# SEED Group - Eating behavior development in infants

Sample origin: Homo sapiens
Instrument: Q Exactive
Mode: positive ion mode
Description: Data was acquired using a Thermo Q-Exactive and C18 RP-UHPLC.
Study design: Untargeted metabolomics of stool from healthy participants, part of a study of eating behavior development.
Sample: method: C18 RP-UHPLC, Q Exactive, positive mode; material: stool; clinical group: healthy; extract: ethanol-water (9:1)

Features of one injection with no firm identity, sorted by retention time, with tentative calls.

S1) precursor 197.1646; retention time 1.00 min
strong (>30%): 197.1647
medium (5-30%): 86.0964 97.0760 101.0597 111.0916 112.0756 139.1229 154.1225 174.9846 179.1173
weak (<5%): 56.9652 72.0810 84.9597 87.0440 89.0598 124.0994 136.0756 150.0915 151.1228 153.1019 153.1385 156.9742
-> Ion formula probably C11H21N2O+.
Annotated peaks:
- 72.0810: C4H10N+
- 86.0964: C5H12N+
- 97.0760: C5H9N2+
- 111.0916: C6H11N2+ loss of C5H10O
- 112.0756: C6H10NO+ loss of C5H11N
- 139.1229: C8H15N2+ loss of C3H6O
- 151.1228: C9H15N2+ loss of C2H6O
- 153.1019: C8H13N2O+ loss of C3H8
- 153.1385: C9H17N2+ loss of C2H4O
- 154.1225: C9H16NO+ loss of C2H5N
- 197.1647: C11H21N2O+ precursor

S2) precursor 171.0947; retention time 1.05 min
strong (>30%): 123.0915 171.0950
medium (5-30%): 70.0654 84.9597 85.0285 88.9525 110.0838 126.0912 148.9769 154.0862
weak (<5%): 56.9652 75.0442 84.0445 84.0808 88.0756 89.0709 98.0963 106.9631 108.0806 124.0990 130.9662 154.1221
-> Ion formula probably C8H15N2S+.

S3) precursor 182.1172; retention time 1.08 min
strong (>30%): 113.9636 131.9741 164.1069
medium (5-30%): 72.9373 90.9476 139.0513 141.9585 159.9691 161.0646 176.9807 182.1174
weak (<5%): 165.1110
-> Ion formula probably C10H16NO2+. Much of the strong signal is not assigned to this ion.

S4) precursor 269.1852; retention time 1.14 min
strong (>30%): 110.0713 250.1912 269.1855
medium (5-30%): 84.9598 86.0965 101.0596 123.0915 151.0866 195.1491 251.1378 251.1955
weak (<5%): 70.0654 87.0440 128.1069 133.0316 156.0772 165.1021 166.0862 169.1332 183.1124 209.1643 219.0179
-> Mass differences fit C2H4O2 to 209.1643. Low-mass fragments fit 165.1021 C9H13N2O+, 151.0866 C8H11N2O+, 128.1069 C7H14NO+, 123.0915 C7H11N2+, 101.0596 C5H9O2+, 87.0440 C4H7O2+, 86.0965 C5H12N+, 70.0654 C4H8N+.

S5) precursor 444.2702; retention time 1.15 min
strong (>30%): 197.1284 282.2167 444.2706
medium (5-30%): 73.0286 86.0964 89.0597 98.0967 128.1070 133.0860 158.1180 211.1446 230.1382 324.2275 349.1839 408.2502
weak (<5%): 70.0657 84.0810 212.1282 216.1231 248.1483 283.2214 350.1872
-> Ion formula probably C21H38N3O7+.
Annotated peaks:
- 70.0657: C4H8N+
- 73.0286: C3H5O2+
- 84.0810: C5H10N+
- 86.0964: C5H12N+
- 89.0597: C4H9O2+
- 98.0967: C6H12N+
- 128.1070: C7H14NO+
- 158.1180: C8H16NO2+
- 197.1284: C10H17N2O2+
- 211.1446: C11H19N2O2+
- 212.1282: C11H18NO3+
- 216.1231: C10H18NO4+
- 230.1382: C11H20NO4+
- 248.1483: C11H22NO5+
- 282.2167: C15H28N3O2+
- 324.2275: C17H30N3O3+
- 408.2502: C21H34N3O5+ loss of 2 H2O
- 444.2706: C21H38N3O7+ precursor

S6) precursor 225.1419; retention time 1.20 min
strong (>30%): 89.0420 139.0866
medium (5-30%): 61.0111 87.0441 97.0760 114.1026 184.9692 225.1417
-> Likely formula C12H20N2S ([M+H]+, ion C12H21N2S+).
Annotated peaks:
- 61.0111: C2H5S+
- 89.0420: C4H9S+
- 97.0760: C5H9N2+
- 225.1417: C12H21N2S+ precursor

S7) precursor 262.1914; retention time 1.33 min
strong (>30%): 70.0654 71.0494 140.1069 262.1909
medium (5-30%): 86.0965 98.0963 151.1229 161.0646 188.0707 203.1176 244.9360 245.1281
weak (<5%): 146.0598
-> Low-mass fragments fit 151.1229 C9H15N2+, 140.1069 C8H14NO+, 98.0963 C6H12N+, 86.0965 C5H12N+, 71.0494 C4H7O+, 70.0654 C4H8N+. Tentative formulas, best first: C15H24N3O+, score 0.48.

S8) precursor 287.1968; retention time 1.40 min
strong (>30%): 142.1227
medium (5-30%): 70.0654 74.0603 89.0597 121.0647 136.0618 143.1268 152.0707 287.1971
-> Low-mass fragments fit 142.1227 C8H16NO+, 136.0618 C5H6N5+, 121.0647 C8H9O+, 89.0597 C4H9O2+, 74.0603 C3H8NO+, 70.0654 C4H8N+. Tentative formulas, best first: C14H27N2O4+, score 0.22. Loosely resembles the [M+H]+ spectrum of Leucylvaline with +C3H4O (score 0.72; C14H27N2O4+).

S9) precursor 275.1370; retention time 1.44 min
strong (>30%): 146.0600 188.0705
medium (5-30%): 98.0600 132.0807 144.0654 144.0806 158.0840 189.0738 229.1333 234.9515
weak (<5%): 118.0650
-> [M+H]+ of C15H18N2O3; a weak lead is 3-(1H-indol-3-yl)-2-(2-methylpropanamido)propanoic acid, CC(C)C(=O)NC(Cc1c[nH]c2ccccc12)C(=O)O or something close to it.
Annotated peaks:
- 98.0600: C5H8NO+
- 118.0650: C8H8N+
- 132.0807: C9H10N+
- 144.0654: C6H10NO3+
- 144.0806: C10H10N+
- 146.0600: C9H8NO+
- 188.0705: C11H10NO2+ loss of C4H9NO
- 229.1333: C14H17N2O+ loss of CH2O2

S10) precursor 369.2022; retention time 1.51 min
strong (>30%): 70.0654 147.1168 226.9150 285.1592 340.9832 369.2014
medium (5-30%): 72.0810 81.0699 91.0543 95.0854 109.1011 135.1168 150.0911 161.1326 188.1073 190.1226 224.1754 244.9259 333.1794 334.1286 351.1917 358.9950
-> Likely formula C18H28N2O6 ([M+H]+, ion C18H29N2O6+).
Annotated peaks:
- 70.0654: C4H8N+
- 72.0810: C4H10N+
- 81.0699: C6H9+
- 91.0543: C7H7+
- 95.0854: C7H11+
- 109.1011: C8H13+
- 135.1168: C10H15+
- 147.1168: C11H15+
- 150.0911: C9H12NO+
- 161.1326: C12H17+
- 188.1073: C12H14NO+
- 190.1226: C12H16NO+
- 285.1592: C17H21N2O2+ loss of CH8O4
- 333.1794: C18H25N2O4+ loss of 2 H2O
- 351.1917: C18H27N2O5+ loss of H2O
- 369.2014: C18H29N2O6+ precursor

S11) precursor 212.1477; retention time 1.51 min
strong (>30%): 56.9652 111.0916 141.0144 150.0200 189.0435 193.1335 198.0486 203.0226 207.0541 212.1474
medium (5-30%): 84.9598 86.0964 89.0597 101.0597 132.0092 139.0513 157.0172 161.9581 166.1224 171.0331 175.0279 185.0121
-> Low-mass fragments fit 86.0964 C5H12N+.

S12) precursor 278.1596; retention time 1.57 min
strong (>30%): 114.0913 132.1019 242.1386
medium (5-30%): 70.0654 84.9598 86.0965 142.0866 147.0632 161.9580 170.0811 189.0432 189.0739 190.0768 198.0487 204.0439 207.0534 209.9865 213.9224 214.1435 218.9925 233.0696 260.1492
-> Ion formula probably C12H24NO6+.
Annotated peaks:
- 70.0654: C4H8N+
- 86.0965: C5H12N+
- 114.0913: C6H12NO+
- 132.1019: C6H14NO2+
- 142.0866: C7H12NO2+
- 214.1435: C11H20NO3+ loss of CH2O2 + H2O
- 242.1386: C12H20NO4+ loss of 2 H2O
- 260.1492: C12H22NO5+ loss of H2O

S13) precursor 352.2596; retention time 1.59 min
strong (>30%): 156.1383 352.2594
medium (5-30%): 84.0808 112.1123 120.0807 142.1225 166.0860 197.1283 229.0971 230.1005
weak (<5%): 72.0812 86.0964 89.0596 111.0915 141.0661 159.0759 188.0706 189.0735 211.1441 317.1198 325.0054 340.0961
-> Low-mass fragments fit 159.0759 C6H11N2O3+, 156.1383 C9H18NO+, 142.1225 C8H16NO+, 141.0661 C6H9N2O2+, 120.0807 C8H10N+, 112.1123 C7H14N+, 111.0915 C6H11N2+, 89.0596 C4H9O2+, 86.0964 C5H12N+, 84.0808 C5H10N+, 72.0812 C4H10N+. Tentative formulas, best first: C19H34N3O3+, score 0.36.

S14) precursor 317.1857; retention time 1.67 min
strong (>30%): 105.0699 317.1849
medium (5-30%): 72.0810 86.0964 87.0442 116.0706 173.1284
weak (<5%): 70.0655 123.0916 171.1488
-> Ion formula probably C18H25N2O3+.
Annotated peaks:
- 70.0655: C4H8N+
- 72.0810: C4H10N+
- 86.0964: C5H12N+
- 87.0442: C4H7O2+
- 105.0699: C8H9+
- 116.0706: C5H10NO2+
- 123.0916: C7H11N2+
- 171.1488: C9H19N2O+
- 173.1284: C8H17N2O2+
- 317.1849: C18H25N2O3+ precursor

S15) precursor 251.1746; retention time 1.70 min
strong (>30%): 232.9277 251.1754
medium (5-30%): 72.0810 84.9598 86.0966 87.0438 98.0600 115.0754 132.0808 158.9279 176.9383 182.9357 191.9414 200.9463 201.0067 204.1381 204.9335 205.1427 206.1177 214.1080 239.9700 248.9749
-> Ion formula probably C14H23N2O2+. This scan alone may not settle the call.

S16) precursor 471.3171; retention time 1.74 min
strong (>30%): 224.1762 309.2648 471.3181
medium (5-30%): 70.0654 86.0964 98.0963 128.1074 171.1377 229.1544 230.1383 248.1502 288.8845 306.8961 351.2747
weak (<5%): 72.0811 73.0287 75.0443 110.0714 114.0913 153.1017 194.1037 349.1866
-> Mass differences fit C6H10O5 to 309.2648. Low-mass fragments fit 128.1074 C7H14NO+, 114.0913 C6H12NO+, 110.0714 C5H8N3+, 98.0963 C6H12N+, 86.0964 C5H12N+, 75.0443 C3H7O2+, 73.0287 C3H5O2+, 72.0811 C4H10N+, 70.0654 C4H8N+. Tentative formulas, best first: C23H43N4O6+, score 0.14.

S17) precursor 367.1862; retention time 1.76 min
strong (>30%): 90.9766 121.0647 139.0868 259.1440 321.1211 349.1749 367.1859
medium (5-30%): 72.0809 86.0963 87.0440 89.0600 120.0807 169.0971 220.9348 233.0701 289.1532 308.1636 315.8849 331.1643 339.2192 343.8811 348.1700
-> Likely formula C18H26N2O6 ([M+H]+, ion C18H27N2O6+).
Annotated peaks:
- 72.0809: C4H10N+
- 86.0963: C5H12N+
- 87.0440: C4H7O2+
- 89.0600: C4H9O2+
- 120.0807: C8H10N+
- 121.0647: C8H9O+
- 139.0868: C7H11N2O+
- 169.0971: C8H13N2O2+
- 259.1440: C15H19N2O2+
- 321.1211: C16H19NO6+•
- 331.1643: C18H23N2O4+ loss of 2 H2O
- 349.1749: C18H25N2O5+ loss of H2O
- 367.1859: C18H27N2O6+ precursor

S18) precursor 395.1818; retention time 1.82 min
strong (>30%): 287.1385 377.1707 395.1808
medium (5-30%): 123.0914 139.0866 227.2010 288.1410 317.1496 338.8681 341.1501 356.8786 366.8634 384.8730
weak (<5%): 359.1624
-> Mass differences fit H2O to 377.1707, 3 H2O to 341.1501. Low-mass fragments fit 139.0866 C7H11N2O+, 123.0914 C7H11N2+. Tentative formulas, best first: C19H27N2O7+, score 0.36; C20H23N6O3+, score 0.10.

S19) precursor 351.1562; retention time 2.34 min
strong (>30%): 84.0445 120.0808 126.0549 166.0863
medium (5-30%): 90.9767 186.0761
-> Ion formula probably C17H23N2O6+. Class: Carboxylic acids and derivatives.
Annotated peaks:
- 84.0445: C4H6NO+
- 120.0808: C8H10N+
- 126.0549: C6H8NO2+
- 166.0863: C9H12NO2+
- 186.0761: C8H12NO4+

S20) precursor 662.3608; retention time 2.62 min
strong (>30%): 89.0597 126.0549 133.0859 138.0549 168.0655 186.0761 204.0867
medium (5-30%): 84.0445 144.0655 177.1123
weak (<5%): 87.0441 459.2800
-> Ion formula probably C28H56NO16+. This ion alone may not settle the call.
Annotated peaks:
- 84.0445: C4H6NO+
- 87.0441: C4H7O2+
- 89.0597: C4H9O2+
- 126.0549: C6H8NO2+
- 138.0549: C7H8NO2+
- 144.0655: C6H10NO3+
- 168.0655: C8H10NO3+
- 177.1123: C8H17O4+
- 186.0761: C8H12NO4+
- 204.0867: C8H14NO5+
- 459.2800: C20H43O11+

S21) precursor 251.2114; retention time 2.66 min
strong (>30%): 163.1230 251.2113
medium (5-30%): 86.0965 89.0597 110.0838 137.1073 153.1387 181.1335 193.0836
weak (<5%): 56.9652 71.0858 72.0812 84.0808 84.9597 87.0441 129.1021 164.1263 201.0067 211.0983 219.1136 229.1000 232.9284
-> Ion formula probably C15H27N2O+.
Annotated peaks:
- 71.0858: C5H11+
- 72.0812: C4H10N+
- 84.0808: C5H10N+
- 86.0965: C5H12N+
- 129.1021: C6H13N2O+
- 137.1073: C8H13N2+
- 153.1387: C9H17N2+ loss of C6H10O
- 163.1230: C10H15N2+ loss of C5H12O
- 181.1335: C10H17N2O+ loss of C5H10
- 251.2113: C15H27N2O+ precursor

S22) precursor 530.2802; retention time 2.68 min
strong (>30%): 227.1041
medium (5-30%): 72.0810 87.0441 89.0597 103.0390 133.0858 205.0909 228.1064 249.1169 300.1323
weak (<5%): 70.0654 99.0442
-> Low-mass fragments fit 103.0390 C4H7O3+, 89.0597 C4H9O2+, 87.0441 C4H7O2+, 72.0810 C4H10N+.
